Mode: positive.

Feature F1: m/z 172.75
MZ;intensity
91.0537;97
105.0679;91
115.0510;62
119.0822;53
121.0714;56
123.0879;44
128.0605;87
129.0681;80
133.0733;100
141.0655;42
Formula: undetermined. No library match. Observed at 1322 s.

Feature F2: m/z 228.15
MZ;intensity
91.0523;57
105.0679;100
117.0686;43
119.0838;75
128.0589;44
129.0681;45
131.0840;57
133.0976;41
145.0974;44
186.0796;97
Formula: undetermined. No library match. Observed at 1321 s.

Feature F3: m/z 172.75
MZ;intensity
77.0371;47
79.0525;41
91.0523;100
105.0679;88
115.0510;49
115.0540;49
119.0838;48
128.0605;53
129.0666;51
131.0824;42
Formula: undetermined. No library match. Observed at 1325 s.

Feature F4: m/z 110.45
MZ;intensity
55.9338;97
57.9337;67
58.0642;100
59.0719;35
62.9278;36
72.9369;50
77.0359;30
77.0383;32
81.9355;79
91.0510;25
Formula: undetermined. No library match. Observed at 1322 s.

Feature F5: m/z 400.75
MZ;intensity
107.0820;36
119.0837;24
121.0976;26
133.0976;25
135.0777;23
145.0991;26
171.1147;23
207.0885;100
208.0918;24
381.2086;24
Fragments with one fitting formula: 121.0976 C4H13N2O2+, 107.0820 C3H11N2O2+. Formula: undetermined. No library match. Observed at 1323 s.

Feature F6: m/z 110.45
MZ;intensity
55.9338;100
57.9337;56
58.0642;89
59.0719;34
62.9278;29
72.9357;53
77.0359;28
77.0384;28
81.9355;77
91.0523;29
Formula: undetermined. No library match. Observed at 1320 s.

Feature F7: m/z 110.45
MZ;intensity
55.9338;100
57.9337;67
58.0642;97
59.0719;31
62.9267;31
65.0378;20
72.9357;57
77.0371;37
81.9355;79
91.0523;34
Formula: undetermined. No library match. Observed at 1323 s.

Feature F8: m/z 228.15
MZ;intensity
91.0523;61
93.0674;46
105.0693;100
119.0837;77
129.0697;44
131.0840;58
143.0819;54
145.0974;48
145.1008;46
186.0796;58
Fragments with one fitting formula: 129.0697 C10H9+. Formula: undetermined. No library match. Observed at 1322 s.

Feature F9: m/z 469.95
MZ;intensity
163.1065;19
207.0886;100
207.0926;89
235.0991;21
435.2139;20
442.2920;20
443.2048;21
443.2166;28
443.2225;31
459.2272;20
Formula: undetermined. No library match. Observed at 1319 s.

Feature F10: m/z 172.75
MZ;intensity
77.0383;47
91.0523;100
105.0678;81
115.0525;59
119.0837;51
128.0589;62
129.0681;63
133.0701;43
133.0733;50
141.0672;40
Formula: undetermined. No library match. Observed at 1323 s.

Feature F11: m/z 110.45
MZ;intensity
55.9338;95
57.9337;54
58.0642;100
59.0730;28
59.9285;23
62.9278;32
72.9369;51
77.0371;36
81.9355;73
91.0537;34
Formula: undetermined. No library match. Observed at 1322 s.

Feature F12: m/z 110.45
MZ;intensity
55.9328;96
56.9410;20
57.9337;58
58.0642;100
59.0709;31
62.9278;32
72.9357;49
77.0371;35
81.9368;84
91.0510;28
Formula: undetermined. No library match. Observed at 1321 s.

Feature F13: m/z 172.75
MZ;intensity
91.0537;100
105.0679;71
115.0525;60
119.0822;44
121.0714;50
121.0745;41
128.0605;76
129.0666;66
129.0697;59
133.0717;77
Formula: undetermined. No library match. Observed at 1320 s.

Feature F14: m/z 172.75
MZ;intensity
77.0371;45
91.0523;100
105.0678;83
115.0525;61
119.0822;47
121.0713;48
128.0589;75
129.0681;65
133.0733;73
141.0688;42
Formula: undetermined. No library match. Observed at 1322 s.

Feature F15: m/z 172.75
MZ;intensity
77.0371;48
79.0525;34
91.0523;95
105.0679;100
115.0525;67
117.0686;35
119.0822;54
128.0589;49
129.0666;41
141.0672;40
Formula: undetermined. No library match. Observed at 1326 s.

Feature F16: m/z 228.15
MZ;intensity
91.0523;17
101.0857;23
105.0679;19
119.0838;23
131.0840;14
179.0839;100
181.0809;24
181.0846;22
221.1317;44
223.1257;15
Formula: undetermined. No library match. Observed at 1326 s.

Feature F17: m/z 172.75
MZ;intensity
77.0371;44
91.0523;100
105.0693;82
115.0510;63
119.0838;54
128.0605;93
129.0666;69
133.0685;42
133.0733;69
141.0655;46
Formula: undetermined. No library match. Observed at 1319 s.

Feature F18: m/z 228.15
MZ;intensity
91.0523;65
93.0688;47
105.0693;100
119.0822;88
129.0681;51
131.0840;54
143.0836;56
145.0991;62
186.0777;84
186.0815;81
Formula: undetermined. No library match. Observed at 1322 s.

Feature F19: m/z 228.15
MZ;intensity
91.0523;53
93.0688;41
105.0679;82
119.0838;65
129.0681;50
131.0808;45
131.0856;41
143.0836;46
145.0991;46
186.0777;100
Formula: undetermined. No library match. Observed at 1319 s.

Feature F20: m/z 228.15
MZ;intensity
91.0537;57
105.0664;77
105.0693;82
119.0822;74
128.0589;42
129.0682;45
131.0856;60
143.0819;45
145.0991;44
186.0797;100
Formula: undetermined. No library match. Observed at 1320 s.

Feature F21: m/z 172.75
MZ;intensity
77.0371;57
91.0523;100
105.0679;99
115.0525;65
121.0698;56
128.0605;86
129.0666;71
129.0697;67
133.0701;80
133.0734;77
Formula: undetermined. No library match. Observed at 1320 s.

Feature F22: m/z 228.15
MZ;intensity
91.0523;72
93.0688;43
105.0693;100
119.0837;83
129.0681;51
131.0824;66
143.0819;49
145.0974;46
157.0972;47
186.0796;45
Formula: undetermined. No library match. Observed at 1323 s.

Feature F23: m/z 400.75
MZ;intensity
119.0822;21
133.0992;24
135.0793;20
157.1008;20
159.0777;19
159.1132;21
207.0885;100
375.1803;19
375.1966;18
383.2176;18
Fragments with one fitting formula: 159.1132 C7H15N2O2+. Formula: undetermined. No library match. Observed at 1323 s.

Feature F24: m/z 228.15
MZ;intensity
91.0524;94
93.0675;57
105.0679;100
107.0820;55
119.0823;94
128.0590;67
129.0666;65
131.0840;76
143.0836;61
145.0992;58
Fragments with one fitting formula: 107.0820 C3H11N2O2+. Formula: undetermined. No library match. Observed at 1324 s.

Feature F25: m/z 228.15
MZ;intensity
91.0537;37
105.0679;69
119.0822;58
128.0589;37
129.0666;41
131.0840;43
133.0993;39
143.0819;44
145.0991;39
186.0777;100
Formula: undetermined. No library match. Observed at 1320 s.

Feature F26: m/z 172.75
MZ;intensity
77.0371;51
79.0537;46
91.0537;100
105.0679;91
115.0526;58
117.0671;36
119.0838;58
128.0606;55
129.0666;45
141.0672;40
Formula: undetermined. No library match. Observed at 1324 s.

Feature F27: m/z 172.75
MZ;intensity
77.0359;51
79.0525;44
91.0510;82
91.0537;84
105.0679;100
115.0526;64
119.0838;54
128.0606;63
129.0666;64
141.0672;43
Formula: undetermined. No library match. Observed at 1324 s.

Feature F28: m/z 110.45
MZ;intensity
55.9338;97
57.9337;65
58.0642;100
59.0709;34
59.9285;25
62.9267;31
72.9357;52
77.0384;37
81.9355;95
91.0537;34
Formula: undetermined. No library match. Observed at 1320 s.

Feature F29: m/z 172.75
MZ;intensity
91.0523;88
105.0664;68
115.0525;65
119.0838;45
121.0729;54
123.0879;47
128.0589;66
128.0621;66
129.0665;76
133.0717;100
Formula: undetermined. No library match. Observed at 1321 s.

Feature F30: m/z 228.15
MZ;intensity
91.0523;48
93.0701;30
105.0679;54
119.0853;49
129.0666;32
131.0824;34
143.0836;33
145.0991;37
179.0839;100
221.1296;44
Fragments with one fitting formula: 119.0853 C9H11+, 93.0701 C7H9+. Formula: undetermined. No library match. Observed at 1325 s.

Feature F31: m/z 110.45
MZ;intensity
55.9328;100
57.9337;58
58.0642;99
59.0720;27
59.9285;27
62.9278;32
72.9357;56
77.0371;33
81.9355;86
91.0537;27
Formula: undetermined. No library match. Observed at 1324 s.

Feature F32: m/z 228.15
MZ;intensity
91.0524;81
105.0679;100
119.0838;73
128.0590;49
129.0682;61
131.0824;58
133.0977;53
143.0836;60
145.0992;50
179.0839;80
Formula: undetermined. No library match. Observed at 1324 s.

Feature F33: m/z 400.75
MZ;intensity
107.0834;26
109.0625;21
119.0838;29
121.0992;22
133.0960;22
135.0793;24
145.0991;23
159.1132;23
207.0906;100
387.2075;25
Fragments with one fitting formula: 159.1132 C7H15N2O2+. Formula: undetermined. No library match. Observed at 1322 s.

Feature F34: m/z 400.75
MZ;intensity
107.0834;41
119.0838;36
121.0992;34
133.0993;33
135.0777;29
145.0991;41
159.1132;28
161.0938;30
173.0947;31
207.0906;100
Fragments with one fitting formula: 159.1132 C7H15N2O2+. Formula: undetermined. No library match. Observed at 1321 s.

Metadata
Source given for the study: Water
Preparation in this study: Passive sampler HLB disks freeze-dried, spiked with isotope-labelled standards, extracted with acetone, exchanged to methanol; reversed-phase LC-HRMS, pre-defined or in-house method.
Method: in-house method, reversed-phase LC-HRMS
Material: river water passive sampler extract
Accession: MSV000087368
